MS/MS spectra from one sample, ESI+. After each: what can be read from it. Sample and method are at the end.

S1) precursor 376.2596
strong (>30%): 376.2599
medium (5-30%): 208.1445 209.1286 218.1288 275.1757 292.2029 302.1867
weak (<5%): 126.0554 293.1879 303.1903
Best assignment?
Likely CC(C)(C)C(=O)Nc1cc(NC(=O)C(C)(C)C)cc(NC(=O)C(C)(C)C)c1 (C21H33N3O3, [M+H]+). Class: Benzene and substituted derivatives. RT = 8.2 min.
Candidates for C21H33N3O3 [M+H]+, with the chance of each: CC(C)(C)C(=O)Nc1cc(NC(=O)C(C)(C)C)cc(NC(=O)C(C)(C)C)c1, p=0.71 | something else, p=0.29
Peak formulas, by exact mass: 376.2599 C21H34N3O3+ (precursor) | 302.1867 C17H24N3O2+ (loss of C4H10O) | 293.1879 C16H25N2O3+ (loss of C5H9N) | 292.2029 C16H26N3O2+ (*Nc1cc(NC(=O)C(C)(C)C)cc(NC(=O)C(C)(C)C)c1) | 275.1757 C16H23N2O2+ (*c1cc(NC(=O)C(C)(C)C)cc(NC(=O)C(C)(C)C)c1) | 218.1288 C12H16N3O+ | 209.1286 C11H17N2O2+ | 208.1445 C11H18N3O+ | 126.0554 C6H8NO2+

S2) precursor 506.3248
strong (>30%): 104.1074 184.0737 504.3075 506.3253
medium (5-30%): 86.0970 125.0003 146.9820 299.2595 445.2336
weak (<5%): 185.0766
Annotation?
Ion C25H49NO7P+, likely [M+H]+ of C25H48NO7P; structure open. Class: Glycerophospholipids. RT = 9.0 min.
Peak formulas, by exact mass: 506.3253 C25H49NO7P+ (precursor) | 299.2595 C18H35O3+ | 184.0737 C5H15NO4P+ | 125.0003 C2H6O4P+ | 104.1074 C5H14NO+ | 86.0970 C5H12N+

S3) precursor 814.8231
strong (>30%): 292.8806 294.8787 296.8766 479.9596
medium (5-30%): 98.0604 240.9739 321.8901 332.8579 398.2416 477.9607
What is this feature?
Fragments with one fitting formula: 98.0604 C5H8NO+. RT = 8.3 min

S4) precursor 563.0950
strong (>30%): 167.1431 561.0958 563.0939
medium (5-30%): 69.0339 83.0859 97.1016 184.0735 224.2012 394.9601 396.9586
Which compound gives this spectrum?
Fragments with one fitting formula: 97.1016 C7H13+, 83.0859 C6H11+, 69.0339 C4H5O+. RT = 7.7 min

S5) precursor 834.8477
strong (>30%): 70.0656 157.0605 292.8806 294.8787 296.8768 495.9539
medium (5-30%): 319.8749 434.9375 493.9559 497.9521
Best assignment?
Fragments with one fitting formula: 157.0605 C6H9N2O3+, 70.0656 C4H8N+. RT = 7.9 min

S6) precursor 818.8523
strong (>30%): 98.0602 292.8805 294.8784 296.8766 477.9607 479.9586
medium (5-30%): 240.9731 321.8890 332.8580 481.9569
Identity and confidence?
Fragments with one fitting formula: 98.0602 C5H8NO+. RT = 8.4 min

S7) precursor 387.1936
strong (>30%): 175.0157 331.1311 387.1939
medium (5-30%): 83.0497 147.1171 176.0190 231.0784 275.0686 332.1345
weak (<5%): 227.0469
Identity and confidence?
Best ion formula, uncertain: C19H32O6P+. RT = 8.4 min.
Candidates for C19H31O6P [M+H]+, with the chance of each: CC(C)(C)c1ccc(OP2(=O)OCC(CO)(CO)CO2)c(C(C)(C)C)c1 (in silico), p=0.18 | something else, p=0.82
Peak formulas, by exact mass: 387.1939 C19H32O6P+ (precursor) | 331.1311 C15H24O6P+ (loss of C4H8) | 275.0686 C11H16O6P+ | 231.0784 C10H16O4P+ | 227.0469 C10H12O4P+ | 175.0157 C6H8O4P+ | 147.1171 C11H15+ | 83.0497 C5H7O+

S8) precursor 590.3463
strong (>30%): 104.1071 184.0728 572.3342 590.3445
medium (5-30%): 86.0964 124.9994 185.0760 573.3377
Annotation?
Ion C29H53NO9P+, likely [M+H]+ of C29H52NO9P; structure open. RT = 8.0 min.
Candidates for C29H52NO9P [M+H]+, with the chance of each: CCCCCCC=CC1C2CC(OO2)C1CC=CCCCCC(=O)OC(CO)COP(=O)([O-])OCC[N+](C)(C)C (in silico), p=0.04 | C=CC1(C)CC(=O)C2C3(C)CCCC(C)(C)C3C(O)C(OCC(COP(=O)([O-])OCC[N+](C)(C)C)OC)C2(C)O1, p=0.04 | something else, p=0.92
Peak formulas, by exact mass: 590.3445 C29H53NO9P+ (precursor) | 572.3342 C29H51NO8P+ (loss of H2O) | 184.0728 C5H15NO4P+ | 124.9994 C2H6O4P+ | 104.1071 C5H14NO+ | 86.0964 C5H12N+

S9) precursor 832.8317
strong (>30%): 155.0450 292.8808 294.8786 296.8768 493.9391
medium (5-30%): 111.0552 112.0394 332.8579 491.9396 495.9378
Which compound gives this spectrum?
Fragments with one fitting formula: 155.0450 C6H7N2O3+, 112.0394 C5H6NO2+, 111.0552 C5H7N2O+. RT = 8.3 min

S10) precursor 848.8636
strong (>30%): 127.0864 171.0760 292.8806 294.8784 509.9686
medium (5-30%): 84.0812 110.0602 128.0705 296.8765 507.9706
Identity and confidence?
Fragments with one fitting formula: 171.0760 C7H11N2O3+, 84.0812 C5H10N+. RT = 8.0 min

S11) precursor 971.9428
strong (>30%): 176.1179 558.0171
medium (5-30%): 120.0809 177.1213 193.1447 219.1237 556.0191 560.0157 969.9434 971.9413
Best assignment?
Fragments with one fitting formula: 120.0809 C8H10N+. RT = 7.5 min

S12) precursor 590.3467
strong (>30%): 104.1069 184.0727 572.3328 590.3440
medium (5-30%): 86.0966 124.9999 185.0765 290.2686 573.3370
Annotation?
Ion C29H53NO9P+, likely [M+H]+ of C29H52NO9P; structure open. RT = 8.0 min.
Candidates for C29H52NO9P [M+H]+, with the chance of each: CCCCCCC=CC1C2CC(OO2)C1CC=CCCCCC(=O)OC(CO)COP(=O)([O-])OCC[N+](C)(C)C (in silico), p=0.04 | C=CC1(C)CC(=O)C2C3(C)CCCC(C)(C)C3C(O)C(OCC(COP(=O)([O-])OCC[N+](C)(C)C)OC)C2(C)O1, p=0.04 | something else, p=0.92
Peak formulas, by exact mass: 590.3440 C29H53NO9P+ (precursor) | 572.3328 C29H51NO8P+ (loss of H2O) | 290.2686 C16H36NO3+ | 184.0727 C5H15NO4P+ | 124.9999 C2H6O4P+ | 104.1069 C5H14NO+ | 86.0966 C5H12N+

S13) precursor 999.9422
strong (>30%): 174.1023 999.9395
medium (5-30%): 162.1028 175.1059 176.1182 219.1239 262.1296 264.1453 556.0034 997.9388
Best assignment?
Fragments with one fitting formula: 174.1023 C10H12N3+, 162.1028 C9H12N3+. RT = 7.6 min

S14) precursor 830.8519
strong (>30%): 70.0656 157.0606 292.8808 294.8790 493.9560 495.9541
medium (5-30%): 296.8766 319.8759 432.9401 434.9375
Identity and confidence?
Fragments with one fitting formula: 157.0606 C6H9N2O3+, 70.0656 C4H8N+. RT = 8.0 min

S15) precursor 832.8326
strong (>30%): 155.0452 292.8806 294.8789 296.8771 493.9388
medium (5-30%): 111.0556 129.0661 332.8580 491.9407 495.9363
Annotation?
Fragments with one fitting formula: 155.0452 C6H7N2O3+, 129.0661 C5H9N2O2+, 111.0556 C5H7N2O+. RT = 8.3 min

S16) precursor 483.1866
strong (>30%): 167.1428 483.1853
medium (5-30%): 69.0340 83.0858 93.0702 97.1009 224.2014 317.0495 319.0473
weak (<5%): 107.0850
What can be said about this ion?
Fragments with one fitting formula: 107.0850 C8H11+, 97.1009 C7H13+, 93.0702 C7H9+, 83.0858 C6H11+, 69.0340 C4H5O+. RT = 7.6 min

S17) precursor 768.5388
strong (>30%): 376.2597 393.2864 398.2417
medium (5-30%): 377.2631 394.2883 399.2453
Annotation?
Tentatively CC(C)(C)C(=O)Nc1cc(NC(=O)C(C)(C)C)cc(NC(=O)C(C)(C)C)c1 (C21H33N3O3, [2M+NH4]+). Class: Benzene and substituted derivatives. Another ion of the same compound would help confirm this. RT = 8.3 min.
Peak formulas, by exact mass: 398.2417 C18H32N5O5+ | 393.2864 C21H37N4O3+ | 376.2597 C21H34N3O3+

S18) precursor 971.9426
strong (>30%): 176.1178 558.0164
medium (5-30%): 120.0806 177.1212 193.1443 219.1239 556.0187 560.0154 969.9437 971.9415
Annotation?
Fragments with one fitting formula: 120.0806 C8H10N+. RT = 7.6 min

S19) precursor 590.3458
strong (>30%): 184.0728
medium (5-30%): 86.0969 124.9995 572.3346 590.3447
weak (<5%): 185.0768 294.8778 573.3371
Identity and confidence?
Best ion formula, uncertain: C29H53NO9P+. RT = 7.9 min.
Peak formulas, by exact mass: 590.3447 C29H53NO9P+ (precursor) | 572.3346 C29H51NO8P+ (loss of H2O) | 184.0728 C5H15NO4P+ | 124.9995 C2H6O4P+ | 86.0969 C5H12N+

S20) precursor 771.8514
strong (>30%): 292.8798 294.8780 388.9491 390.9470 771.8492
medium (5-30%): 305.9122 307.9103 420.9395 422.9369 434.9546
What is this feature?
Unknown. RT = 7.9 min

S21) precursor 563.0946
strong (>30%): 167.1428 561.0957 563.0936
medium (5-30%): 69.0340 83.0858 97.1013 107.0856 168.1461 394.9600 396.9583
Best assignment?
Fragments with one fitting formula: 107.0856 C8H11+, 97.1013 C7H13+, 83.0858 C6H11+, 69.0340 C4H5O+. RT = 7.7 min

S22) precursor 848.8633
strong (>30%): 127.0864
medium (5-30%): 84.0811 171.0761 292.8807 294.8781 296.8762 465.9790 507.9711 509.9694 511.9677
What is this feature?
Fragments with one fitting formula: 171.0761 C7H11N2O3+, 84.0811 C5H10N+. RT = 7.9 min

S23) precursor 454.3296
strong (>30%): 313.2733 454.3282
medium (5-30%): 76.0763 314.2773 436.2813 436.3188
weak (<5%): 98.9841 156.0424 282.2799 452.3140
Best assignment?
Likely the lipid LPE O-17:0 (C22H48NO6P, [M+H]+). RT = 9.8 min.
Peak formulas, by exact mass: 454.3282 C22H49NO6P+ (precursor) | 436.3188 C22H47NO5P+ (loss of H2O) | 313.2733 C19H37O3+ | 282.2799 C18H36NO+ | 156.0424 C3H11NO4P+ | 98.9841 H4O4P+ | 76.0763 C3H10NO+

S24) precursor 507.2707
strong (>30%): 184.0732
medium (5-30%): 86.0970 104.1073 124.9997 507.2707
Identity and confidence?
Fragments with one fitting formula: 104.1073 C5H14NO+, 86.0970 C5H12N+. RT = 9.9 min

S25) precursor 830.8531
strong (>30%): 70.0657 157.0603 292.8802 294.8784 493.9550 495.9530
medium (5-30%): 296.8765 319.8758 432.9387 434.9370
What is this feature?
Fragments with one fitting formula: 157.0603 C6H9N2O3+, 70.0657 C4H8N+. RT = 8.0 min

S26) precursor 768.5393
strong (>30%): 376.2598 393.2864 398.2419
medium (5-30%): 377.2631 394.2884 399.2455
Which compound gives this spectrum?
Tentatively CC(C)(C)C(=O)Nc1cc(NC(=O)C(C)(C)C)cc(NC(=O)C(C)(C)C)c1 (C21H33N3O3, [2M+NH4]+). Class: Benzene and substituted derivatives. Another ion of the same compound would help confirm this. RT = 8.2 min.
Peak formulas, by exact mass: 393.2864 C21H37N4O3+ | 376.2598 C21H34N3O3+

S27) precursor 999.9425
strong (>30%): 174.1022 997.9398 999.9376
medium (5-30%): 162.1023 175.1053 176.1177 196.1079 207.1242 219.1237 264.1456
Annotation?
Fragments with one fitting formula: 174.1022 C10H12N3+, 162.1023 C9H12N3+. RT = 7.6 min

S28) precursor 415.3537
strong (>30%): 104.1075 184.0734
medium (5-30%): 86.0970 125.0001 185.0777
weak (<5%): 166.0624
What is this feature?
Fragments with one fitting formula: 104.1075 C5H14NO+, 86.0970 C5H12N+. RT = 9.7 min

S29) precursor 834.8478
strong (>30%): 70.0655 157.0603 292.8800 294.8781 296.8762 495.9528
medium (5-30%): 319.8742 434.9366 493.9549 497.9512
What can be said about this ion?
Fragments with one fitting formula: 157.0603 C6H9N2O3+, 70.0655 C4H8N+. RT = 7.9 min

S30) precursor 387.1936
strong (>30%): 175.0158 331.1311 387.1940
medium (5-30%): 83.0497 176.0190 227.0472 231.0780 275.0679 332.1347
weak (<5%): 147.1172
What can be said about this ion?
Best ion formula, uncertain: C19H32O6P+. RT = 8.5 min.
Candidates for C19H31O6P [M+H]+, with the chance of each: CC(C)(C)c1ccc(OP2(=O)OCC(CO)(CO)CO2)c(C(C)(C)C)c1 (in silico), p=0.18 | something else, p=0.82
Peak formulas, by exact mass: 387.1940 C19H32O6P+ (precursor) | 331.1311 C15H24O6P+ (loss of C4H8) | 275.0679 C11H16O6P+ | 231.0780 C10H16O4P+ | 227.0472 C10H12O4P+ | 175.0158 C6H8O4P+ | 147.1172 C11H15+ | 83.0497 C5H7O+

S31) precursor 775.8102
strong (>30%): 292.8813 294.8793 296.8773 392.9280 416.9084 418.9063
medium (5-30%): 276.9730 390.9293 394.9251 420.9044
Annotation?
Not annotated. RT = 7.5 min

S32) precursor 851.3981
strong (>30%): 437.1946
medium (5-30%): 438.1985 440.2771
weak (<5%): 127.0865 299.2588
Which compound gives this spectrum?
Best ion formula, uncertain: C48H60NaO12+. RT = 9.0 min.
Peak formulas, by exact mass: 299.2588 C18H35O3+

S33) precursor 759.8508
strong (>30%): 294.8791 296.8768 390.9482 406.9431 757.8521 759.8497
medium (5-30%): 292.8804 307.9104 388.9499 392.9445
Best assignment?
No confident match or formula. RT = 7.7 min

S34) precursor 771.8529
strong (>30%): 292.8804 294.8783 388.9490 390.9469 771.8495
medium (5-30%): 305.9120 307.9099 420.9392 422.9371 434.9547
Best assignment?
Unknown. RT = 7.8 min

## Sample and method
Species: Aplysina (sponge)
This injection: extract: dichloromethane-methanol (1:1); material: frozen sponge tissue; method: C18 reversed phase, positive ESI, Bruker ImpactII Qq-TOF
Project: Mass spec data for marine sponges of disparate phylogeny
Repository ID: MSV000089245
